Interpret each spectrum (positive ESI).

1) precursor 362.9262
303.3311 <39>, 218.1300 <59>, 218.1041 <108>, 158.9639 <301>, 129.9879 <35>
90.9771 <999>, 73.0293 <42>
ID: Likely inorganic or metal-containing ion. Estimated probability 0.65. Observed at 711 s.

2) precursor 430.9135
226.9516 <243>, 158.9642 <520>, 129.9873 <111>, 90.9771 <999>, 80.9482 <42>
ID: Likely salt cluster ion: C6H6O12Na7+. Estimated probability 0.84. Observed at 711 s.

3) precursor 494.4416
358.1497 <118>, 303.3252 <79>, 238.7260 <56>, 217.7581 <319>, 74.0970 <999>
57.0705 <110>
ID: Fragments with one fitting formula: 74.0970 C4H12N+, 57.0705 C4H9+. Observed at 711 s.

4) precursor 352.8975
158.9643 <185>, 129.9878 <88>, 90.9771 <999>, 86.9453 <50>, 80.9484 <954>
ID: Likely inorganic or metal-containing ion. Estimated probability 0.80. Observed at 713 s.

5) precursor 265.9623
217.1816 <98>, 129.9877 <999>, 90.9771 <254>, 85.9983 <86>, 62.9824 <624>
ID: Likely inorganic or metal-containing ion. Estimated probability 0.80. Observed at 715 s.

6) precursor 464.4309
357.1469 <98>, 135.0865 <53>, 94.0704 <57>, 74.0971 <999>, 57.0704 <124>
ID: The ion is C26H58NO5+. Class: Organooxygen compounds. A better scan would help confirm this. Estimated probability 0.97. Observed at 715 s.

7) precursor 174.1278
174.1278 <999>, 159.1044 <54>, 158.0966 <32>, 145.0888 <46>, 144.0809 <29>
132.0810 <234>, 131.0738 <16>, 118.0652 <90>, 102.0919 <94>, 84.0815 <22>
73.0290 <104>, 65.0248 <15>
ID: Neutral losses: C3H6 to 132.0810, C4H8 to 118.0652. [M+H]+ of C12H15N, probably 2,2,4-Trimethyl-1,2-dihydroquinoline, CC1=CC(C)(C)Nc2ccccc21. Class: Quinolines and derivatives. Estimated probability 0.76. Observed at 715 s.
Possible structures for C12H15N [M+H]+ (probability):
2,2,4-Trimethyl-1,2-dihydroquinoline, CC1=CC(C)(C)Nc2ccccc21, p=0.76
other, p=0.24

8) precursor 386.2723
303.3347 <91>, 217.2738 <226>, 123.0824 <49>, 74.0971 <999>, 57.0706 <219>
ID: Fragments with one fitting formula: 74.0971 C4H12N+. Tentative formulas, best first: C21H40NO3S+ (41% of fragment height). Observed at 715 s.

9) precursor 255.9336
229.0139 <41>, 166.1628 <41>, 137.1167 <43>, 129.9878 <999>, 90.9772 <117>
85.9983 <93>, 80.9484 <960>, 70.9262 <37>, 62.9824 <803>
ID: Likely inorganic or metal-containing ion. Estimated probability 0.80. Observed at 716 s.

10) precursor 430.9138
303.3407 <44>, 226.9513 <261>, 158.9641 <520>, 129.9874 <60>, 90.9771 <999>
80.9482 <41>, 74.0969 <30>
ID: Likely salt cluster ion: C6H6O12Na7+. Estimated probability 0.84. Observed at 717 s.

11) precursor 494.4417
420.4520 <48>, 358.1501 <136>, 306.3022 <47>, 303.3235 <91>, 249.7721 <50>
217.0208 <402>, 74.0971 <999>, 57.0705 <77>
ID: Fragments with one fitting formula: 74.0971 C4H12N+, 57.0705 C4H9+. Observed at 717 s.

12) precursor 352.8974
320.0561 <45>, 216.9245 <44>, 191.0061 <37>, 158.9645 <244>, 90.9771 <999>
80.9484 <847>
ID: Likely inorganic or metal-containing ion. Estimated probability 0.80. Observed at 719 s.

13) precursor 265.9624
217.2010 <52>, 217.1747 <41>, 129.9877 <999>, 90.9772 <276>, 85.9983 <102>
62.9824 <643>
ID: Likely inorganic or metal-containing ion. Estimated probability 0.80. Observed at 720 s.

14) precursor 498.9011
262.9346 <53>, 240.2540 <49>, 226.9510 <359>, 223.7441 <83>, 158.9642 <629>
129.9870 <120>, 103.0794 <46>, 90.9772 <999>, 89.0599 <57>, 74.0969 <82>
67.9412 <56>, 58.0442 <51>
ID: Likely salt cluster ion: C7H3O10F6Na6+. Estimated probability 0.96. Observed at 721 s.

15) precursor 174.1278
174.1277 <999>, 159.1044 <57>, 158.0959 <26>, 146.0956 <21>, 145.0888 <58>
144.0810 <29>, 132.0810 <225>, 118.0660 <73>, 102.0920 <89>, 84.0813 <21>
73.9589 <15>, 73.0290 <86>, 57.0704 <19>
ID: Neutral losses: C3H6 to 132.0810, C4H8 to 118.0660. [M+H]+ of C12H15N, probably 2,2,4-Trimethyl-1,2-dihydroquinoline, CC1=CC(C)(C)Nc2ccccc21. Class: Quinolines and derivatives. Estimated probability 0.76. Observed at 721 s.
Possible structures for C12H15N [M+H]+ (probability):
2,2,4-Trimethyl-1,2-dihydroquinoline, CC1=CC(C)(C)Nc2ccccc21, p=0.76
other, p=0.24

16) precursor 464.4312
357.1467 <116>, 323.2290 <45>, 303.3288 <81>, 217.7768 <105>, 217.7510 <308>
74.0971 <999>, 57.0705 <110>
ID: The ion is C26H58NO5+. A better scan would help confirm this. Estimated probability 0.97. Observed at 721 s.

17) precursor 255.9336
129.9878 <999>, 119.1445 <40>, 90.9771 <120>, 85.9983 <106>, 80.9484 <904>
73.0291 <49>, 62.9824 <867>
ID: Likely inorganic or metal-containing ion. Estimated probability 0.80. Observed at 722 s.

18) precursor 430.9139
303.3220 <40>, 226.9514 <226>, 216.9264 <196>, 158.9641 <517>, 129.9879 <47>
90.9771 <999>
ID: Likely salt cluster ion: C6H6O12Na7+. Estimated probability 0.84. Observed at 722 s.

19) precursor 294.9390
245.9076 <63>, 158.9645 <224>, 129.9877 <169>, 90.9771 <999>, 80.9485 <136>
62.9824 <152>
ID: Likely inorganic or metal-containing ion. Estimated probability 0.80. Observed at 723 s.

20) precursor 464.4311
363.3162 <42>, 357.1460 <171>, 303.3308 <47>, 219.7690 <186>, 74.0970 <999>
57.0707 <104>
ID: The ion is C26H58NO5+. A better scan would help confirm this. Estimated probability 0.96. Observed at 727 s.

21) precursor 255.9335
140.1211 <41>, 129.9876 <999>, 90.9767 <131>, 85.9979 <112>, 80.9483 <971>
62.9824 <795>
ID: Likely inorganic or metal-containing ion. Estimated probability 0.80. Observed at 728 s.

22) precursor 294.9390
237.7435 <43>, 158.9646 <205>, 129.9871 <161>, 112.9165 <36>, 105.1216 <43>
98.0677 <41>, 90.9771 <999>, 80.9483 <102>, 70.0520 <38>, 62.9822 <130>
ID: Likely inorganic or metal-containing ion. Estimated probability 0.80. Observed at 729 s.

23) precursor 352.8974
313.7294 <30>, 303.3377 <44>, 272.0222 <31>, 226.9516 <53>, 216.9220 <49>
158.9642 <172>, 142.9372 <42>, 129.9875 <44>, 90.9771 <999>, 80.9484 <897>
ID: Likely inorganic or metal-containing ion. Estimated probability 0.80. Observed at 731 s.

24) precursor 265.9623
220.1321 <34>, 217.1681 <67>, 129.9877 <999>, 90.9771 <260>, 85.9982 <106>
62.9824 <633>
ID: Likely inorganic or metal-containing ion. Estimated probability 0.80. Observed at 731 s.

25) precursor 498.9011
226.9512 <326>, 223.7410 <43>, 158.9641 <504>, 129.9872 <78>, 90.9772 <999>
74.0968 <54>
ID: Likely salt cluster ion: C7H3O10F6Na6+. Estimated probability 0.96. Observed at 732 s.

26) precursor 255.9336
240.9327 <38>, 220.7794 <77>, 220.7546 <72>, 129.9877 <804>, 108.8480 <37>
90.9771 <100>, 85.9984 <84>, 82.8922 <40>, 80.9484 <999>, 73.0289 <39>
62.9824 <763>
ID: Likely inorganic or metal-containing ion. Estimated probability 0.80. Observed at 733 s.

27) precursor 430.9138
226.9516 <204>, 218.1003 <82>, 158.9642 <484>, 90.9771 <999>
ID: Likely salt cluster ion: C6H6O12Na7+. Estimated probability 0.84. Observed at 733 s.

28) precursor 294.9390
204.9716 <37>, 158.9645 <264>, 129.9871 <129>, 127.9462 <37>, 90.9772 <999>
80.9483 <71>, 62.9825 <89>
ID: Likely inorganic or metal-containing ion. Estimated probability 0.80. Observed at 734 s.

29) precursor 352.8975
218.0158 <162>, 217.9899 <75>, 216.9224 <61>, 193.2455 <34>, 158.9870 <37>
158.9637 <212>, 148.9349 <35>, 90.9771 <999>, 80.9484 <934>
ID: Likely inorganic or metal-containing ion. Estimated probability 0.80. Observed at 736 s.

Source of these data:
Source given for the study: environmental samples
MS platform: Q Exactive
Material: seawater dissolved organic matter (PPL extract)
Method: LC-MS/MS positive mode, Q Exactive
Setting: CTD cast seawater
Title: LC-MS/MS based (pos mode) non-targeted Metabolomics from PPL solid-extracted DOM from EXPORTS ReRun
